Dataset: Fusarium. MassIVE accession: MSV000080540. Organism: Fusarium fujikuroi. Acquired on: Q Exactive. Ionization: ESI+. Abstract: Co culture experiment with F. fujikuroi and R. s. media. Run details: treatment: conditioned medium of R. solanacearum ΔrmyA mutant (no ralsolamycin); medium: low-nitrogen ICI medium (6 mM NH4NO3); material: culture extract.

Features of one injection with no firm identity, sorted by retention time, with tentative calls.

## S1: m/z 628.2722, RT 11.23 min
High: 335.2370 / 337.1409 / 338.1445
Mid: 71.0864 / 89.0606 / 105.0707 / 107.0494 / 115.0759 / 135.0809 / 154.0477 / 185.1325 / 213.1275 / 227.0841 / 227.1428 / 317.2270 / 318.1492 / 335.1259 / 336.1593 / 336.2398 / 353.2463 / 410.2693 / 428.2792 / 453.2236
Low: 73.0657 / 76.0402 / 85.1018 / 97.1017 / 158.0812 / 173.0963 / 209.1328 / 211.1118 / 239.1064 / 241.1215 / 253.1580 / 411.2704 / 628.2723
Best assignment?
Tentative formulas, best first: C26H47NO14P+, score 0.21. Fragments with one fitting formula: 135.0809 C9H11O+, 115.0759 C6H11O2+, 107.0494 C7H7O+, 105.0707 C8H9+, 89.0606 C4H9O2+, 71.0864 C5H11+.

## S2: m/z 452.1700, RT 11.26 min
High: 117.0551 [C5H9O3+] / 175.1238 / 211.1126 [C15H15O+] / 213.1279 [C15H17O+] / 227.0834 / 237.1272 [C17H17O+] / 239.1066 [C16H15O2+] / 263.1064 / 265.1223 [C18H17O2+] / 316.1335 [C21H18NO2+] / 318.1494 [C21H20NO2+] / 346.1449 [C22H20NO3+] / 376.1542 [C23H22NO4+ (C2H4O3 lost)]
Mid: 81.0707 [C6H9+] / 95.0863 [C7H11+] / 101.0602 [C5H9O2+] / 105.0705 [C8H9+] / 115.0754 [C6H11O2+] / 135.0808 [C9H11O+] / 150.0186 [C7H4NO3+] / 183.1178 [C14H15+] / 185.1328 [C14H17+] / 240.1125 / 267.1368 / 269.1892 / 281.1175 [C18H17O3+] / 300.1384 [C21H18NO+] / 301.1443 [C18H21O4+] / 313.2731 / 319.1514 / 328.1334 [C22H18NO2+] / 336.1597 [C21H22NO3+] / 364.1551 [C22H22NO4+ (C3H4O3 lost)] / 393.2606 / 406.1635 / 424.9941
Annotation?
Ion formula probably C25H26NO7+. Confidence 0.79.

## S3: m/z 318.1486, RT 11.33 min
High: 290.1540 [C20H20NO+ (CO lost)] / 318.1491 [C21H20NO2+ (precursor)]
Mid: 105.0706 [C8H9+] / 111.0445 [C6H7O2+] / 129.0552 / 196.1244 / 235.1129 [C17H15O+ (C4H5NO lost)] / 237.1272 [C17H17O+ (C4H3NO lost)] / 262.1590 [C19H20N+ (C2O2 lost)] / 263.1415 / 265.1223 [C18H17O2+ (C3H3N lost)] / 273.1275 [C20H17O+ (CH3NO lost)] / 275.1287 / 288.1011 / 303.1251 [C20H17NO2+•]
Low: 57.0710 [C4H9+] / 101.0605 [C5H9O2+] / 115.0757 [C6H11O2+] / 183.1181 [C14H15+] / 195.1174 [C15H15+] / 209.1329 [C16H17+] / 232.1249 [C18H16+•] / 233.0955 / 245.1329 [C19H17+ (C2H3NO2 lost)] / 247.1484 [C19H19+ (C2HNO2 lost)] / 253.1953 / 260.1212 / 261.0902 / 261.1154 [C18H15NO+•] / 263.1065 [C18H15O2+ (C3H5N lost)] / 266.1258 / 271.2053 / 276.1386 [C19H18NO+ (C2H2O lost)] / 291.1585 / 299.0557 / 300.1391 [C21H18NO+ (H2O lost)]
Annotation?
Ion C21H20NO2+, likely [M+H]+ of C21H19NO2; structure open. Confidence 0.78.

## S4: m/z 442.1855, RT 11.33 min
High: 213.1279 [C15H17O+] / 237.1276 [C17H17O+] / 263.1068 [C18H15O2+] / 264.1100 [C10H18NO7+] / 265.1162 / 281.1180 [C18H17O3+] / 302.1490 / 311.1278 [C19H19O4+]
Mid: 55.0190 [C3H3O+] / 185.0964 [C13H13O+] / 185.1323 [C14H17+] / 209.1334 [C16H17+] / 211.1125 [C15H15O+] / 235.1116 [C17H15O+] / 238.1304 / 239.1069 [C16H15O2+] / 241.1223 [C16H17O2+] / 253.1221 [C17H17O2+] / 266.1245 [C10H20NO7+] / 283.1333 [C18H19O3+] / 300.1373 / 301.1451 [C18H21O4+] / 303.1559 / 312.1316 / 318.1490 [C21H20NO2+] / 320.1577 / 321.1524 / 330.1410 / 335.2362 / 336.1596 [C21H22NO3+] / 346.1428 / 348.1495 / 353.2485 / 364.1529 [C19H24O7+•] / 380.1779 / 442.1839 [C24H28NO7+ (precursor)]
Identity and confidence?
Ion C24H28NO7+, likely [M+H]+ of C24H27NO7; structure open. Confidence 0.77.
Possible structures for C24H27NO7 [M+H]+ (probability): Platensimycin, CC12CC34C=CC(=O)C(C)(CCC(=O)Nc5c(O)ccc(C(=O)O)c5O)C3C(CC1C4)O2 0.15; Platencin A1, C=C1CC23C=CC(=O)C(C)(CCC(=O)Nc4c(O)ccc(C(=O)O)c4O)C2CC1CC3O 0.05; none of these 0.80

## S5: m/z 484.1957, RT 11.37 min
High: 167.0259 / 169.0230 / 173.0963 [C12H13O+] / 185.0367 / 185.1329 [C14H17+] / 211.1118 [C15H15O+] / 213.1275 [C15H17O+] / 227.0835 / 229.0801 / 237.1277 [C17H17O+] / 239.1066 [C16H15O2+] / 263.1070 [C18H15O2+] / 265.1223 [C18H17O2+] / 318.1491 [C21H20NO2+] / 336.1599 [C21H22NO3+] / 346.1440 [C22H20NO3+] / 406.1640 [C21H26O8+•]
Mid: 73.0658 [C4H9O+] / 101.0606 [C5H9O2+] / 161.0962 [C11H13O+] / 165.0908 [C10H13O2+] / 170.0452 [C7H8NO4+] / 175.1127 [C12H15O+] / 183.1173 [C14H15+] / 240.1117 / 241.1220 / 243.1381 [C16H19O2+] / 253.1219 / 268.1328 [C14H20O5+•] / 281.1171 [C18H17O3+] / 300.1384 [C21H18NO+] / 302.1529 [C18H22O4+•] / 308.1633 [C17H24O5+•] / 364.1537 [C19H24O7+•] / 378.1694 [C20H26O7+•] / 389.1620 [C21H25O7+ (C5H5NO lost)]
Identity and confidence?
Ion C26H30NO8+, likely [M+H]+ of C26H29NO8; structure open. Confidence 0.86.

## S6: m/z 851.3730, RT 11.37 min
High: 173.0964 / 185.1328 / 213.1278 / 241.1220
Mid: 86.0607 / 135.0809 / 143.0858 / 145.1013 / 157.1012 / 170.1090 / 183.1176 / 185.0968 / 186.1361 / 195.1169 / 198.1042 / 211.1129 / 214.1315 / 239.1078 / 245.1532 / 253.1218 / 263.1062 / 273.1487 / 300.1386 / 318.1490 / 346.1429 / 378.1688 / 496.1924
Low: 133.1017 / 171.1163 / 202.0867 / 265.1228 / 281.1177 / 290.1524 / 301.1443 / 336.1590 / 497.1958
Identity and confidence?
Fragments with one fitting formula: 157.1012 C12H13+, 145.1013 C11H13+, 143.0858 C11H11+, 135.0809 C9H11O+, 86.0607 C4H8NO+.

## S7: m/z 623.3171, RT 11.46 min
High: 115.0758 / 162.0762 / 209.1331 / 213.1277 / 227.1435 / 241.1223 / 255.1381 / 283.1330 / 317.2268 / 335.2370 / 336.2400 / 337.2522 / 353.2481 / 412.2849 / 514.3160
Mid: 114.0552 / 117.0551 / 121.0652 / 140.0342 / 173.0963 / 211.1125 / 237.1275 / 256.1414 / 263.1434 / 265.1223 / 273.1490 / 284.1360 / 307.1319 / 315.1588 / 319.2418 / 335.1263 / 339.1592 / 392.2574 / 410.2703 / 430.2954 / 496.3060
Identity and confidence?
Tentative formulas, best first: C31H47N2O11+, score 0.16. Fragments with one fitting formula: 140.0342 C6H6NO3+, 121.0652 C8H9O+, 117.0551 C5H9O3+, 115.0758 C6H11O2+, 114.0552 C5H8NO2+.

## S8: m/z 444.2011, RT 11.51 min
High: 211.1121 [C15H15O+] / 213.1278 [C15H17O+] / 225.1275 [C16H17O+] / 239.1065 [C16H15O2+] / 253.1222 [C17H17O2+] / 255.1380 [C17H19O2+] / 281.1172 [C18H17O3+] / 283.1328 [C18H19O3+] / 405.0579
Mid: 130.0503 [C5H8NO3+] / 185.1328 [C14H17+] / 192.0657 [C10H10NO3+] / 209.1332 [C16H17+] / 227.1431 [C16H19O+] / 237.1276 [C17H17O+] / 240.1126 / 241.1223 [C16H17O2+] / 254.1264 / 265.1223 [C18H17O2+] / 282.1211 / 313.1438 [C19H21O4+] / 315.1600 [C19H23O4+] / 335.2369 / 402.0485
Low: 81.0709 [C6H9+] / 121.0290 / 131.0859 [C10H11+] / 133.1014 [C10H13+] / 140.0346 [C6H6NO3+] / 162.0216 / 197.1328 [C15H17+] / 212.1160 / 226.1320 / 299.1270 / 353.2469 / 411.0539
Identity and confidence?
Ion formula probably C24H30NO7+. Confidence 0.78.

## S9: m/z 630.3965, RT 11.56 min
High: 121.0653 [C8H9O+] / 630.3976 [C34H57NNaO8+ (precursor)]
Mid: 122.0686 / 558.3408 [C30H49NNaO7+ (C4H8O lost)]
Low: 73.0657 / 101.0604 [C5H9O2+] / 105.0706 [C8H9+] / 115.0758 / 130.1598 [C8H20N+] / 134.0967 [C9H12N+] / 185.1335 / 211.1123 [C15H15O+] / 213.1277 / 239.1068 / 244.0976 / 318.1500 [C21H20NO2+] / 319.2436 [C24H31+] / 320.2465 / 337.1415 / 337.2525 / 338.1451 / 338.2567 / 412.2854 / 510.2129 / 532.3434 / 533.3481 / 559.3453
Annotation?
Ion C34H57NNaO8+, likely [M+Na]+ of C34H57NO8; structure open. Another ion of the same compound would help confirm this. Confidence 0.81.

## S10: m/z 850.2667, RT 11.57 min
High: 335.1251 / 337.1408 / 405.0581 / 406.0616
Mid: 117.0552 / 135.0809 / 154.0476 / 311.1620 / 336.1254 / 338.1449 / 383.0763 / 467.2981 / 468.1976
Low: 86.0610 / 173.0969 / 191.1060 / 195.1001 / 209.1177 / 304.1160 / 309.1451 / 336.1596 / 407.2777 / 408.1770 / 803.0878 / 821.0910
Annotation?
Fragments with one fitting formula: 135.0809 C9H11O+, 117.0552 C5H9O3+.

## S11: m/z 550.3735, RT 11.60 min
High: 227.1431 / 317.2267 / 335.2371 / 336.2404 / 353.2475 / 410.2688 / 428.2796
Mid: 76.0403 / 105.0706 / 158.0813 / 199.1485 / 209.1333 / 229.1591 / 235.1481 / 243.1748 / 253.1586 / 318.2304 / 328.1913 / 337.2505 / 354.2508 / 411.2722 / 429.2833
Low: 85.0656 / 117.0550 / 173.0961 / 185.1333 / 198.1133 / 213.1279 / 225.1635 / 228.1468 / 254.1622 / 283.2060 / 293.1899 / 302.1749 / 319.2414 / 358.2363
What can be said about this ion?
Ion C31H52NO7+, likely [M+H]+ of C31H51NO7; structure open. Much of the strong signal is not assigned to this ion.

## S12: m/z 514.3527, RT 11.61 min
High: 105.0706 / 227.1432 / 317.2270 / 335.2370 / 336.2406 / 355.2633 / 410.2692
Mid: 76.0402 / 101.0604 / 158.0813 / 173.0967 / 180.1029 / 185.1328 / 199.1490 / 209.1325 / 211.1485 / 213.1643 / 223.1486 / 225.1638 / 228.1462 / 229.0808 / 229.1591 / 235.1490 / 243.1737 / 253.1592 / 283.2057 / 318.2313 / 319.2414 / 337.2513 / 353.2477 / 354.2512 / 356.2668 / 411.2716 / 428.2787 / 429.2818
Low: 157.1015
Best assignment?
Fragments with one fitting formula: 105.0706 C8H9+, 101.0604 C5H9O2+, 76.0402 C2H6NO2+.

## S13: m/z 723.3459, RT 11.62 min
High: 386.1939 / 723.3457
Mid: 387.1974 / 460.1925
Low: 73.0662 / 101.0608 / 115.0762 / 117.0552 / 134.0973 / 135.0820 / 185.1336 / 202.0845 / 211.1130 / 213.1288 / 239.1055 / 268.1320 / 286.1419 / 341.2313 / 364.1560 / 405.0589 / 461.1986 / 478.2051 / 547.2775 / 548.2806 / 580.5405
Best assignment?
Tentative formulas, best first: C37H52N2NaO11+, score 0.10.

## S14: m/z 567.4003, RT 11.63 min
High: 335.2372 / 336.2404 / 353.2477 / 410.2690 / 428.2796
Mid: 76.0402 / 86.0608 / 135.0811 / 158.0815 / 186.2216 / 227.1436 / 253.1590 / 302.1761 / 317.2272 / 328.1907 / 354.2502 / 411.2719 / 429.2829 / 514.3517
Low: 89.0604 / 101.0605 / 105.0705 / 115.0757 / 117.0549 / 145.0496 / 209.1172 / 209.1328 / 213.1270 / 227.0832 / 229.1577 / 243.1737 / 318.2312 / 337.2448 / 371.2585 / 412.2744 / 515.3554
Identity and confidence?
Ion C31H55N2O7+, likely [M+NH4]+ of C31H51NO7; structure open.

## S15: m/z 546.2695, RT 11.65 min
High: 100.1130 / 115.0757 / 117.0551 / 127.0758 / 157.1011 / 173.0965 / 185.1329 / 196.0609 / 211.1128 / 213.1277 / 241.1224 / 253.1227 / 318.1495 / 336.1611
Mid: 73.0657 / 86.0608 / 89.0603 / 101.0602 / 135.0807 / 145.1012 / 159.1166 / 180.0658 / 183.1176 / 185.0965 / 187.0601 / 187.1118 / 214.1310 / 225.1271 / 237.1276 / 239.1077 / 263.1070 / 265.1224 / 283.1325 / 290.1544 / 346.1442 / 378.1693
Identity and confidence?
Fragments with one fitting formula: 157.1011 C12H13+, 145.1012 C11H13+, 127.0758 C7H11O2+, 117.0551 C5H9O3+, 115.0757 C6H11O2+, 101.0602 C5H9O2+, 100.1130 C6H14N+, 89.0603 C4H9O2+, 86.0608 C4H8NO+, 73.0657 C4H9O+.
